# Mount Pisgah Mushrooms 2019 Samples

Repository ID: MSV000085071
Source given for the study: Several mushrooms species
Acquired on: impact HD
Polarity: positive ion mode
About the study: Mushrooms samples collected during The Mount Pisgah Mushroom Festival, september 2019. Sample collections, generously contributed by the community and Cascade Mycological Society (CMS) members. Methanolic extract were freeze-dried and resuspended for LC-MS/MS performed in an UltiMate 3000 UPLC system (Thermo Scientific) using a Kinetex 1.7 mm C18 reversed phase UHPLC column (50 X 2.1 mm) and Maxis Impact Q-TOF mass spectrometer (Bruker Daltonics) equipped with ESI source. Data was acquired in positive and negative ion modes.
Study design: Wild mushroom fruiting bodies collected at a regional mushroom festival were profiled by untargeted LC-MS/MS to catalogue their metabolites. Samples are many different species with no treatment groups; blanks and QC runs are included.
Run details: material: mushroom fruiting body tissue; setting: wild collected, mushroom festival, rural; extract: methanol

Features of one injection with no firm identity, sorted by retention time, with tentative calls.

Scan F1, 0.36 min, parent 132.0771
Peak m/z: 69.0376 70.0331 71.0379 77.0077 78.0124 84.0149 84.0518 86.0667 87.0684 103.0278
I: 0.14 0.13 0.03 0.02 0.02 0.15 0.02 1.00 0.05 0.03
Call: C4H10N3O2+; most likely C4H9N3O2 as [M+H]+. No structure assigned. Much of the strong signal is not assigned to this ion.

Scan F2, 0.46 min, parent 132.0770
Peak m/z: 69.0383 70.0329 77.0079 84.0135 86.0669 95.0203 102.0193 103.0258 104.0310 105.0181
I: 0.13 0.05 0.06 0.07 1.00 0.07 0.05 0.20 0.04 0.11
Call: C4H10N3O2+; most likely C4H9N3O2 as [M+H]+. No structure assigned. Much of the strong signal is not assigned to this ion.

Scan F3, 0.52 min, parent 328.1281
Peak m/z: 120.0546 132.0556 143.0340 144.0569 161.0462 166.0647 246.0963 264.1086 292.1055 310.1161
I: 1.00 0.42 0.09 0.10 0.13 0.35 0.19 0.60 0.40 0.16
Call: Precursor loses H2O to 310.1161, 2 H2O to 292.1055.

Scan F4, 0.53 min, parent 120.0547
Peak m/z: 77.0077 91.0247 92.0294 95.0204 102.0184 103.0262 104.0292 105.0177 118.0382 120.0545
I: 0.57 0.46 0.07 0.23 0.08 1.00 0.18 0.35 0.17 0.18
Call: No annotation.

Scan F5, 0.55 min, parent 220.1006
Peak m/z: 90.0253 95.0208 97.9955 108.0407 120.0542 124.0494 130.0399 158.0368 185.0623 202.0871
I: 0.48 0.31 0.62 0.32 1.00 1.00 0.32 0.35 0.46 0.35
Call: Precursor loses H2O + NH3 to 185.0623.

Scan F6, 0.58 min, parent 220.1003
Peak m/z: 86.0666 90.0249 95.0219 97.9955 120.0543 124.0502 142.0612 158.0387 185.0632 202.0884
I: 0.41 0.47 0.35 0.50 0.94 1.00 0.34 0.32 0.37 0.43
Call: Precursor loses H2O to 202.0884, H2O + NH3 to 185.0632.

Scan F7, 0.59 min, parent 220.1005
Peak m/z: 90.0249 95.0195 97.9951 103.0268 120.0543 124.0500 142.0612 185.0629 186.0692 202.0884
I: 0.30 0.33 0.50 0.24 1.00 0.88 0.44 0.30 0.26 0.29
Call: Precursor loses H2O to 202.0884, H2O + NH3 to 185.0629.

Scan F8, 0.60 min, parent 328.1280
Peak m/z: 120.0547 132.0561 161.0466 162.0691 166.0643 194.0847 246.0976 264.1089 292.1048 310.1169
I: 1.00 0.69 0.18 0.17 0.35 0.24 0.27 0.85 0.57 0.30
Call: Precursor loses H2O to 310.1169.

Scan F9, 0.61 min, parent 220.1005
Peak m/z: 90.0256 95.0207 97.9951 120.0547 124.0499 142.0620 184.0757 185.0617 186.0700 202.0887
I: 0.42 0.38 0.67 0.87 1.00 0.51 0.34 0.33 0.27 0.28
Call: Precursor loses H2O to 202.0887, H2O + NH3 to 185.0617.

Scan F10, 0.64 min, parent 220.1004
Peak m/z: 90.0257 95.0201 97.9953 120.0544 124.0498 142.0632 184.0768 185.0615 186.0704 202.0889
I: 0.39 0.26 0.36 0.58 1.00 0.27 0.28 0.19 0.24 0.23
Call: Precursor loses H2O to 202.0889.

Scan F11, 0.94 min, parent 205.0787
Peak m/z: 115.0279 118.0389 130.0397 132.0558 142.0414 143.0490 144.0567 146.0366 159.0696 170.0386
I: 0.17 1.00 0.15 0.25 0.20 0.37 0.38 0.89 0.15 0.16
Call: Not annotated.

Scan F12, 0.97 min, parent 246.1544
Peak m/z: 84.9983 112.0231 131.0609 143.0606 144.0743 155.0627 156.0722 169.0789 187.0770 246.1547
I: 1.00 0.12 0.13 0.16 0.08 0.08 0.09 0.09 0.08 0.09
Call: Unknown.

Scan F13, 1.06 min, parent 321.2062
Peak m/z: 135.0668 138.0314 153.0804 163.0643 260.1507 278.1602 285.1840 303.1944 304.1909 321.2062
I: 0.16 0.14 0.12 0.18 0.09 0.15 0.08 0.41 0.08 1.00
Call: Best ion formula, uncertain: C19H29O4+. This spectrum alone may not be enough to confirm it.

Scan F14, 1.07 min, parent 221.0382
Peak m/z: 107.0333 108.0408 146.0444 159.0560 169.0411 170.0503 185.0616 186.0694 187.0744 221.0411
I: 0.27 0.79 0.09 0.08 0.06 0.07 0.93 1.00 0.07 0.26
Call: Precursor loses HCl to 185.0616. Fragments with one fitting formula: 107.0333 C3H7O4+.

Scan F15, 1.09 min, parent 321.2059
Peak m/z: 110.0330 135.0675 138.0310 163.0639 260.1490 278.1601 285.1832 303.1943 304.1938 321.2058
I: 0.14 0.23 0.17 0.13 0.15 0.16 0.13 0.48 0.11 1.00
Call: Best ion formula, uncertain: C19H29O4+. This spectrum alone may not be enough to confirm it.

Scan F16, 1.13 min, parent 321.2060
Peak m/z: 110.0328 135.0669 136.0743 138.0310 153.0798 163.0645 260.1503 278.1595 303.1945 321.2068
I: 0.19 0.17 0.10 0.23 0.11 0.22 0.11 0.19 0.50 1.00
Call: Best ion formula, uncertain: C19H29O4+. This spectrum alone may not be enough to confirm it.

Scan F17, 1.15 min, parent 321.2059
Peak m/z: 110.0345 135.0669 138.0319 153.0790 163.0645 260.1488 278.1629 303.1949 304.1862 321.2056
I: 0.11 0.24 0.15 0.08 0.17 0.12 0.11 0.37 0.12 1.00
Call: Best ion formula, uncertain: C19H29O4+. This spectrum alone may not be enough to confirm it.

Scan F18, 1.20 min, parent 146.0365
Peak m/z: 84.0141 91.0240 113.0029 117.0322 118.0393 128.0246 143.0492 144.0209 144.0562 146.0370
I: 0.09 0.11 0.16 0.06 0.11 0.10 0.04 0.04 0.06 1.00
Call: Precursor loses H2O to 128.0246.

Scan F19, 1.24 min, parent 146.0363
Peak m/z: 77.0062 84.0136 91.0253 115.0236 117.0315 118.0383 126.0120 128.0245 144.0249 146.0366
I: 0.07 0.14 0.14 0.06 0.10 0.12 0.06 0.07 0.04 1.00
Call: Precursor loses H2O to 128.0245.

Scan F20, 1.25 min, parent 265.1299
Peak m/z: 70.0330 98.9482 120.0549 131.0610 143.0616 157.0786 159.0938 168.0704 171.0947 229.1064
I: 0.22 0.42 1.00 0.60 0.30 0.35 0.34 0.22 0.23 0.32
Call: Best ion formula, uncertain: C12H17N4O3+.

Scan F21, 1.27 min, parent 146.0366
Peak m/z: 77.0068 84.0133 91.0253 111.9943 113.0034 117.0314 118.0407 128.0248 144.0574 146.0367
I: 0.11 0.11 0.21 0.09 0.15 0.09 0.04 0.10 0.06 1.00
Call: Precursor loses H2O to 128.0248, CO to 118.0407.

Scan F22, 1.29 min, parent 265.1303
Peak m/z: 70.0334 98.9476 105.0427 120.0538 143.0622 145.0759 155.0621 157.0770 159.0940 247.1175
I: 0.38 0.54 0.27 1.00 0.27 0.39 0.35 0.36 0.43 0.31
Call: Not annotated.

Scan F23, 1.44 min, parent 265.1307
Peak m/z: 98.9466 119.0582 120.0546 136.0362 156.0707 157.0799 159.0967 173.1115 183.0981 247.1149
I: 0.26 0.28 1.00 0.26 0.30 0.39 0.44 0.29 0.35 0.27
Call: Unknown.

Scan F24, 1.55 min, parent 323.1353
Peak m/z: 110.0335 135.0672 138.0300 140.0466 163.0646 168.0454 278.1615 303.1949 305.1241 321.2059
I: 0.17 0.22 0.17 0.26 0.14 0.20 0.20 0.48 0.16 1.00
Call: Precursor loses H2O to 305.1241.

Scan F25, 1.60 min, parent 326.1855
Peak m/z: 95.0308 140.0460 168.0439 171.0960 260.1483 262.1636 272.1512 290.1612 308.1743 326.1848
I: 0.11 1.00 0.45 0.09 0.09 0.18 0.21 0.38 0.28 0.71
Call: Precursor loses H2O to 308.1743.

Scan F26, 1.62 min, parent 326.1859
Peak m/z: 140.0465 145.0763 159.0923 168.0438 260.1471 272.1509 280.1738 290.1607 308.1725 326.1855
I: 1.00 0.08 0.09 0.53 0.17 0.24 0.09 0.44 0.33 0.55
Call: Unknown.

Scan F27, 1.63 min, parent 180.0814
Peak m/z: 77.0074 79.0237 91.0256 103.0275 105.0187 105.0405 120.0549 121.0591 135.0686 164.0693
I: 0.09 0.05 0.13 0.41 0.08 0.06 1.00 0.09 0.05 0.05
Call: Unassigned.

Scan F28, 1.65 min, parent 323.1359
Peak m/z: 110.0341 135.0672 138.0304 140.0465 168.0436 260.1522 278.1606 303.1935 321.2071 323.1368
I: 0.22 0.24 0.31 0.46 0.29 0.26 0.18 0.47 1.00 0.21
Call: Fragments with one fitting formula: 110.0341 C4H4N3O+.

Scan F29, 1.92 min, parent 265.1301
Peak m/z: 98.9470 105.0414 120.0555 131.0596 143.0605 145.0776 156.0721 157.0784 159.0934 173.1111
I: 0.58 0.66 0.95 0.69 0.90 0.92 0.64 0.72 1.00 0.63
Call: Fragments with one fitting formula: 143.0605 C9H7N2+, 120.0555 C6H6N3+.

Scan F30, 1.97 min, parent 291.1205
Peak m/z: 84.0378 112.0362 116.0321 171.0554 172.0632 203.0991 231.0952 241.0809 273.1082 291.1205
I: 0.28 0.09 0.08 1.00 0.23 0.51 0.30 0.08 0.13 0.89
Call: Precursor loses H2O to 273.1082.
